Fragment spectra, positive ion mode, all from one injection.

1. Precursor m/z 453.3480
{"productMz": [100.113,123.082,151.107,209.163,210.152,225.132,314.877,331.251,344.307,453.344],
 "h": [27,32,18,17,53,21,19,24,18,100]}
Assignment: Ion formula probably C24H45N4O4+. A better scan would help confirm this. Observed at 62 s.

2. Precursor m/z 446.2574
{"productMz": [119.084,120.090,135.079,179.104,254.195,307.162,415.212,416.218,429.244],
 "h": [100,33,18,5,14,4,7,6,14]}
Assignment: Composition C25H36NO6+; not identified further. A better scan would help confirm this. Observed at 164 s.

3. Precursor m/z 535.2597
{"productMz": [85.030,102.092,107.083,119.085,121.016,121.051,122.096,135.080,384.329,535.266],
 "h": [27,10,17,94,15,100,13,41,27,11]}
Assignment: Low-mass fragments fit 122.096 C8H12N+, 119.085 C9H11+, 102.092 C5H12NO+. Observed at 165 s.

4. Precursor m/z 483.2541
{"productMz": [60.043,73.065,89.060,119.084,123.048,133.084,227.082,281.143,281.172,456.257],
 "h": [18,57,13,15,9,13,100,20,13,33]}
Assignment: Low-mass fragments fit 89.060 C4H9O2+, 60.043 C2H6NO+. Observed at 166 s.

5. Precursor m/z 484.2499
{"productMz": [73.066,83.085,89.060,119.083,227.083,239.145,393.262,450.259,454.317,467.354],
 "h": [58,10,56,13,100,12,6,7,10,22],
 "assignment": ["","C6H11+","","","C12H16ClO2+","","C23H37O5+ loss of C2H2ClNO","","",""]}
Assignment: C25H39ClNO6+; most likely C25H35ClO6 as [M+NH4]+. No structure assigned. Likely class: Benzene and substituted derivatives. A better scan would help confirm this. Estimated probability 0.87. Observed at 171 s.
Possible structures for C25H35ClO6 [M+NH4]+ (probability): CC(C)(c1ccc(OCC(O)CCl)cc1)c1ccc(OCC(O)COCCCCO)cc1 (0.21); COCC(C)OCC(O)COc1ccc(C(C)(C)c2ccc(OCC(O)CCl)cc2)cc1 (in silico) (0.10); something else (0.69)

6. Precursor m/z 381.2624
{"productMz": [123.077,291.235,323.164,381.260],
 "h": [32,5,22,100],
 "assignment": ["C6H12NaO+","","","C20H38NaO5+ (precursor)"]}
Assignment: Ion formula probably C20H38NaO5+. Another ion of the same compound would help confirm this. Estimated probability 0.66. Observed at 173 s.

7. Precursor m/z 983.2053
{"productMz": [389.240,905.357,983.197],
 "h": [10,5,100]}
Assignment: Ion formula probably C50H40NaO20+. Another ion of the same compound would help confirm this. Observed at 177 s.

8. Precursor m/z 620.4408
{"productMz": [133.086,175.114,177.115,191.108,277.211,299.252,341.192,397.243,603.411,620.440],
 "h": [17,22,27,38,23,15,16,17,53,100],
 "assignment": ["C6H13O3+","","C11H15NO+•","C12H15O2+","","","","C18H37O9+","C32H59O10+ loss of NH3","C32H62NO10+ (precursor)"]}
Assignment: Composition C32H62NO10+; not identified further. A better scan would help confirm this. Estimated probability 0.95. Observed at 187 s.

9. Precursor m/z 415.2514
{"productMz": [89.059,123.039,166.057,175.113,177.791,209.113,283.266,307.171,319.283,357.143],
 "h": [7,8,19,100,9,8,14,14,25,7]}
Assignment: Low-mass fragments fit 89.059 C4H9O2+. Observed at 188 s.

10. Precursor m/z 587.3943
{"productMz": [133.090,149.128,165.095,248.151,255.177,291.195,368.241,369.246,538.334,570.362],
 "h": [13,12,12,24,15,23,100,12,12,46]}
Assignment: Neutral losses: NH3 to 570.362. Low-mass fragments fit 149.128 C6H17N2O2+. Observed at 190 s.

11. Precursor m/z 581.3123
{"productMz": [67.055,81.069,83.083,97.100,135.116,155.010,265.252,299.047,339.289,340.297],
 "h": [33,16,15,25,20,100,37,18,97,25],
 "assignment": ["","C6H9+","","C7H13+","C10H15+","C3H8O5P+","C18H33O+","","C21H39O3+",""]}
Assignment: A weak lead: LPI 18:1, C27H51O12P, [M+H-H2O]+. Estimated probability 0.51. Observed at 199 s.

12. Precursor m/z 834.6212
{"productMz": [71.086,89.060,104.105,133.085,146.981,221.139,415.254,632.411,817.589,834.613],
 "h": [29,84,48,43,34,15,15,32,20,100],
 "assignment": ["C5H11+","C4H9O2+","","C6H13O3+","","C10H21O5+","C18H39O10+","","C41H85O15+ loss of NH3","C41H88NO15+ (precursor)"]}
Assignment: Ion formula probably C41H88NO15+. Likely class: Organooxygen compounds. Estimated probability 0.79. Observed at 200 s.

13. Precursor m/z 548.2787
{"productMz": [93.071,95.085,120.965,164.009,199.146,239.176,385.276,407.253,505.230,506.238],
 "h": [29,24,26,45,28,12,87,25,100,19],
 "assignment": ["C7H9+","C7H11+","","C2H8NNaO4P+","","","C25H37O3+","","C25H39NaO7P+ loss of C2H5N","C25H40NaO7P+•"]}
Assignment: A weak lead: LPE 22:6, C27H44NO7P, [M+Na]+. Another ion of the same compound would help confirm this. Estimated probability 0.66. Observed at 200 s.

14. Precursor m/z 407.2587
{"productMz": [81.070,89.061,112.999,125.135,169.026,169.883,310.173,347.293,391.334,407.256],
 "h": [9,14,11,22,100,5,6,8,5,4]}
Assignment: Ranked ion formulas (unconfirmed): C20H40O6P+ (score 0.31, explains 47%). Low-mass fragments fit 81.070 C6H9+. Observed at 204 s.

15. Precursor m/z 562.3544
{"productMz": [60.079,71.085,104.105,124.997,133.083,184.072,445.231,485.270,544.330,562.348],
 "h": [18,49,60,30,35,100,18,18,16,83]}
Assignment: Ion formula probably C28H53NO8P+. A better scan would help confirm this. Observed at 205 s.

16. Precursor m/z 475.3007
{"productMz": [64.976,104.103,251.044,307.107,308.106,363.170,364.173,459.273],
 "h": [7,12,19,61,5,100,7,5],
 "assignment": ["","","","C16H20O4P+","","C20H28O4P+","",""]}
Assignment: C28H44O4P+; most likely C28H43O4P as [M+H]+. No structure assigned. Likely class: Organic phosphoric acids and derivatives. Estimated probability 0.87. Observed at 206 s.
Possible structures for C28H43O4P [M+H]+ (probability): bis(2,4-ditert-butylphenyl) hydrogen phosphate, CC(C)(C)c1ccc(OP(=O)(O)Oc2ccc(C(C)(C)C)cc2C(C)(C)C)c(C(C)(C)C)c1 (0.30); bis(2,6-ditert-butylphenyl) hydrogen phosphate, CC(C)(C)c1cccc(C(C)(C)C)c1OP(=O)(O)Oc1c(C(C)(C)C)cccc1C(C)(C)C (0.07); CC(C)(C)CC(C)(C)c1ccc(OP(=O)(O)Oc2ccc(C(C)(C)CC(C)(C)C)cc2)cc1 (0.04); bis(3,5-ditert-butylphenyl) hydrogen phosphate, CC(C)(C)c1cc(OP(=O)(O)Oc2cc(C(C)(C)C)cc(C(C)(C)C)c2)cc(C(C)(C)C)c1 (0.03); something else (0.56)

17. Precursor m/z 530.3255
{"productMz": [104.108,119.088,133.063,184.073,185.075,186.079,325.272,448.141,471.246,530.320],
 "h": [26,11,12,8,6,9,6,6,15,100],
 "assignment": ["","","C7H10NaO+","","","","","","C22H41NaO7P+ loss of C3H9N","C25H50NNaO7P+ (precursor)"]}
Assignment: Ion formula probably C25H50NNaO7P+. Likely class: Glycerophospholipids. A better scan would help confirm this. Estimated probability 0.76. Observed at 213 s.

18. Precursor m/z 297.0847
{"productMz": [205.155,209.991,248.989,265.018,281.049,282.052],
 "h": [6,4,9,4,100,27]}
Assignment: Reads as siloxane background ion. Estimated probability 0.95. Observed at 215 s.

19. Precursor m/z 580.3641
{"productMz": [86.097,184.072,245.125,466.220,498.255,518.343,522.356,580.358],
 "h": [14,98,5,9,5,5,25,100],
 "assignment": ["C5H12N+","C5H15NO4P+","","C20H37NO9P+","","","C26H53NO7P+ loss of C2H2O2","C28H55NO9P+ (precursor)"]}
Assignment: Ion formula probably C28H55NO9P+. A better scan would help confirm this. Estimated probability 0.86. Observed at 216 s.

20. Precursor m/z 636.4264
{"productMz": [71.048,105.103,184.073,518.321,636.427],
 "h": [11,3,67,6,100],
 "assignment": ["","","C5H15NO4P+","C26H49NO7P+","C32H63NO9P+ (precursor)"]}
Assignment: Ion formula probably C32H63NO9P+. Estimated probability 0.54. Observed at 218 s.

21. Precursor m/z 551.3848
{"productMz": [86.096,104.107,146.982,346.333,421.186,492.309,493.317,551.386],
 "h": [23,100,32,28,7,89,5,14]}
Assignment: Low-mass fragments fit 104.107 C5H14NO+, 86.096 C5H12N+. Possible markers: 104.107 (choline), 86.096 (leucine or isoleucine immonium). Observed at 219 s.

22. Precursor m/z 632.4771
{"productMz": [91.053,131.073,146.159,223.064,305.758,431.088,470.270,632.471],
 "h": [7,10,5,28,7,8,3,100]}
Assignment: Ion formula probably C34H66NO9+. Another ion of the same compound would help confirm this. Observed at 227 s.

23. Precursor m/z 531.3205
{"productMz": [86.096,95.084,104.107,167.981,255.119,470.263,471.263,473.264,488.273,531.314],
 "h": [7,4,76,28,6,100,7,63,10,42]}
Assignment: Ranked ion formulas (unconfirmed): C24H49N2NaO7P+ (score 0.09, explains 90%). Low-mass fragments fit 104.107 C5H14NO+, 86.096 C5H12N+. Possible markers: 104.107 (choline). Observed at 230 s.

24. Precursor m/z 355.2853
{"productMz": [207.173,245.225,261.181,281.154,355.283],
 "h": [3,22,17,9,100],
 "assignment": ["C14H23O+","C18H29+","","","C21H39O4+ (precursor)"]}
Assignment: Composition C21H39O4+; not identified further. A better scan would help confirm this. Estimated probability 0.93. Observed at 232 s.

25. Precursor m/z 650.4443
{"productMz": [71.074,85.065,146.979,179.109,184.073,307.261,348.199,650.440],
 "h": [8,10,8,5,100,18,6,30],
 "assignment": ["","C5H9O+","","","C5H15NO4P+","C20H35O2+","","C33H65NO9P+ (precursor)"]}
Assignment: Ion formula probably C33H65NO9P+. Likely class: Glycerophospholipids. Estimated probability 0.85. Observed at 233 s.

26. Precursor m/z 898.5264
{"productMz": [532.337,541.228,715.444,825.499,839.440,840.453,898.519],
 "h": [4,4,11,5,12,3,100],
 "assignment": ["","","","","C45H69NaO11P+ loss of C3H9N","C45H70NaO11P+•","C48H78NNaO11P+ (precursor)"]}
Assignment: C48H78NNaO11P+; most likely C48H78NO11P as [M+Na]+. No structure assigned. Likely class: Glycerophospholipids. Estimated probability 0.70. Observed at 235 s.
Possible structures for C48H78NO11P [M+Na]+ (probability): CCC=CCC(O)C=CC=CC=CC(O)CC=CCC=CCCC(=O)OCC(COP(=O)([O-])OCC[N+](C)(C)C)OC(=O)CCCCCCCCc1oc(CCC)c(C)c1C (0.20); CCC=CCC(O)C=CC=CC=CC(O)CC=CCC=CCCC(=O)OC(COC(=O)CCCCCCCCc1oc(CCC)c(C)c1C)COP(=O)([O-])OCC[N+](C)(C)C (0.09); CCC=CCC(O)C=CC=CCC=CC=CC(O)C=CCCCC(=O)OC(COC(=O)CCCCCCCCc1oc(CCC)c(C)c1C)COP(=O)([O-])OCC[N+](C)(C)C (0.08); CCC=CCC(O)C=CC=CCC=CC=CC(O)C=CCCCC(=O)OCC(COP(=O)([O-])OCC[N+](C)(C)C)OC(=O)CCCCCCCCc1oc(CCC)c(C)c1C (0.06); CCC=CCC=CCC=CCC=CCC=CCCCC(=O)OCC(COP(=O)([O-])OCC[N+](C)(C)C)OC(=O)CCCC=CCC1C(=O)CC(O)C1C=CC(O)CCCCC (0.04); something else (0.53)

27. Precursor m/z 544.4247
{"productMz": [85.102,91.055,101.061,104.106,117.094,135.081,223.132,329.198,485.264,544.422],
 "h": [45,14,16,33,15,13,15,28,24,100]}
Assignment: Low-mass fragments fit 135.081 C9H11O+. Observed at 238 s.

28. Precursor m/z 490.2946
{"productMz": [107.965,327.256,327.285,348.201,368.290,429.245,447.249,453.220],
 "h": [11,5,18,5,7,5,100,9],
 "assignment": ["","","","","","","C20H41NaO7P+ loss of C2H5N",""]}
Assignment: A weak lead: LPE 17:0, C22H46NO7P, [M+Na]+. Estimated probability 0.91. Observed at 239 s.

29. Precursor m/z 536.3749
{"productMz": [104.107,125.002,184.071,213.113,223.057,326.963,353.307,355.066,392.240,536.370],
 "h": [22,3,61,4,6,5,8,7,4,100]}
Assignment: Composition C27H55NO7P+; not identified further. A better scan would help confirm this. Observed at 240 s.

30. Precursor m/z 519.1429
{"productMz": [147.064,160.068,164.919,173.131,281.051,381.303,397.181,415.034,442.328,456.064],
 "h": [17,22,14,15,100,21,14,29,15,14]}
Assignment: Reads as siloxane background ion. A better scan would help confirm this. Estimated probability 0.93. Observed at 241 s.

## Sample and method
MS platform: 6560 Q-TOF LC/MS
Study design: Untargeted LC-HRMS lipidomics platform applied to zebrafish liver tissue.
Sample metadata: run type: pooled QC
Dataset: Lipidomics of zebrafish liver tissues
